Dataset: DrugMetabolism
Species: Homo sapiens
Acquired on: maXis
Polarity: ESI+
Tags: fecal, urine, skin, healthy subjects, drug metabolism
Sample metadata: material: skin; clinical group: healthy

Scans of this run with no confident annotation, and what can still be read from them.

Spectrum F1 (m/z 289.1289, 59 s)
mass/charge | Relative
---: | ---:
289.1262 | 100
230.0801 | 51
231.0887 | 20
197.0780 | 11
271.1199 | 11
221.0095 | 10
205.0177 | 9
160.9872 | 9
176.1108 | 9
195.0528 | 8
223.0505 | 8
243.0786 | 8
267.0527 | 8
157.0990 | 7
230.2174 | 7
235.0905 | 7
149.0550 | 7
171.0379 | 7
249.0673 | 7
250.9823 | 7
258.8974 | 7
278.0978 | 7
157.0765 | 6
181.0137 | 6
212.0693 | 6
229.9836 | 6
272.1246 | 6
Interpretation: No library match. Candidate ion formulas, none certain: C14H17N4O3+, score 0.19; C12H22N2O4P+, score 0.14.

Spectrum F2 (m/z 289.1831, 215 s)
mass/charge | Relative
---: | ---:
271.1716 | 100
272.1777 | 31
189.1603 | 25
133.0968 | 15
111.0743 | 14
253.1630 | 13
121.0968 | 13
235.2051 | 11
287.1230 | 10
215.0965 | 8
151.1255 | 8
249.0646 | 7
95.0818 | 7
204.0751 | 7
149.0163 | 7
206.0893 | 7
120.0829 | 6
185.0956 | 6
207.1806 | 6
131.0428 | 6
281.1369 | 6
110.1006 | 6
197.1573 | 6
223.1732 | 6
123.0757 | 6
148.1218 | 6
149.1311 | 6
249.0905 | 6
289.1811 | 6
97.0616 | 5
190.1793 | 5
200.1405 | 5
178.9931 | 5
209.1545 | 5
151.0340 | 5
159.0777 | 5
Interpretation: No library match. No formula scored well. Precursor loses H2O to 271.1716, 2 H2O to 253.1630.

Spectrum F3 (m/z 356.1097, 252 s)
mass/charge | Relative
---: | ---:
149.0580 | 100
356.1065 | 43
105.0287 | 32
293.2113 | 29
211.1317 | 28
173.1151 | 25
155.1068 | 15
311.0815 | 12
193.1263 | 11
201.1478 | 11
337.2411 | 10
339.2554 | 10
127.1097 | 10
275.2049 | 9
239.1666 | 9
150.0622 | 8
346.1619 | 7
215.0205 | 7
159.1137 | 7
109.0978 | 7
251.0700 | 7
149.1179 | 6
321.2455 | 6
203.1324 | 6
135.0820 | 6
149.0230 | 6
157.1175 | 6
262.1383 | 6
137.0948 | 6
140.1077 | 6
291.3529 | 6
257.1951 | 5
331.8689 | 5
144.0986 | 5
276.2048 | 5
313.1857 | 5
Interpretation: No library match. Candidate ion formulas, none certain: C15H19FN3O4S+, score 0.46. By mass alone: 140.1077 C8H14NO+.

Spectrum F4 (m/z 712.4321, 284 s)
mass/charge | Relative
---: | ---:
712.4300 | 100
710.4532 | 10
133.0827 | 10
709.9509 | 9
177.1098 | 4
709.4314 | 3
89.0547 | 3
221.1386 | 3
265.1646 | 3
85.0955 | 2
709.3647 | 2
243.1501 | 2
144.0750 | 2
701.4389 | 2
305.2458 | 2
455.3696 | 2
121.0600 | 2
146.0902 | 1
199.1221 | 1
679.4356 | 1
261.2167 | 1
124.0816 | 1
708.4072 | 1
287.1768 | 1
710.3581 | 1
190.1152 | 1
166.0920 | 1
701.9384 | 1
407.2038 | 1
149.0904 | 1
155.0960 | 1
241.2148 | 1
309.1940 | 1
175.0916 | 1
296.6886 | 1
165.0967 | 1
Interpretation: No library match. No formula scored well. By mass alone: 149.0904 C5H13N2O3+, 146.0902 C5H12N3O2+.

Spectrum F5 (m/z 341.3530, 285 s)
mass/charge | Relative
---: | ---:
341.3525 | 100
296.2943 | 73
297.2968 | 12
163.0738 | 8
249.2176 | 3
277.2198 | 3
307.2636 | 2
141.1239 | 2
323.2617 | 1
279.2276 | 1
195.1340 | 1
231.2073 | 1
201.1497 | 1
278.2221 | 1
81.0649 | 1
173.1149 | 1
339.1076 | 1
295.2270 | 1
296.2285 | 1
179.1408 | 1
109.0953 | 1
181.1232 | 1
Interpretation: C21H45N2O+; most likely C21H44N2O as [M+H]+. No structure assigned. This scan alone may not settle the call.
Peaks: 296.2943: C19H38NO+ (loss of C2H7N) | 341.3525: precursor
Chance of each structure for C21H44N2O [M+H]+: N-[3-(dimethylamino)propyl]hexadecanamide, CCCCCCCCCCCCCCCC(=O)NCCCN(C)C (0.40) | N-[2-(dimethylamino)ethyl]heptadecanamide, CCCCCCCCCCCCCCCCC(=O)NCCN(C)C (0.05) | something else (0.55)

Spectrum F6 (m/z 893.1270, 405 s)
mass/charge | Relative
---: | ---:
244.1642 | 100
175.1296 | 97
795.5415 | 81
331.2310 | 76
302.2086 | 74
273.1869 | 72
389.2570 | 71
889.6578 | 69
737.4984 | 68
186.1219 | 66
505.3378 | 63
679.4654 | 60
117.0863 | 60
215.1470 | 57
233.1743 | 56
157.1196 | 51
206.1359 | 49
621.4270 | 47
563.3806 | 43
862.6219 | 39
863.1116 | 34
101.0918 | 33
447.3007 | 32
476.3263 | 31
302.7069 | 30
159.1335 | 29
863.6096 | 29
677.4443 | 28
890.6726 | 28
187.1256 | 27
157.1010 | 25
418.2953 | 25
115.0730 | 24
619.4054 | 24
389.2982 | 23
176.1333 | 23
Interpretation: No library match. No formula scored well. Precursor loses CH2O to 863.1116. By mass alone: 157.1010 C12H13+.

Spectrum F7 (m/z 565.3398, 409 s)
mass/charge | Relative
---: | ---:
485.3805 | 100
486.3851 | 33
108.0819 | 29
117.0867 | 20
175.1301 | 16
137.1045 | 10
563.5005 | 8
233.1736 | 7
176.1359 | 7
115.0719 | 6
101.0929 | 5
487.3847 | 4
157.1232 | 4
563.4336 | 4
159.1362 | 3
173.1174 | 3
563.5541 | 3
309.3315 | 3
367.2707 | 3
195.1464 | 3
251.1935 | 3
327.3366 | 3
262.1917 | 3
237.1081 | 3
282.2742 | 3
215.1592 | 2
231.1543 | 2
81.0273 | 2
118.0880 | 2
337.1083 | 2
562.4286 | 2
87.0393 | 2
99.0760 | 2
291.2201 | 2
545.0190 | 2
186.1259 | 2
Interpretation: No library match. No formula scored well. Precursor loses SO3 to 485.3805. By mass alone: 108.0819 C7H10N+.
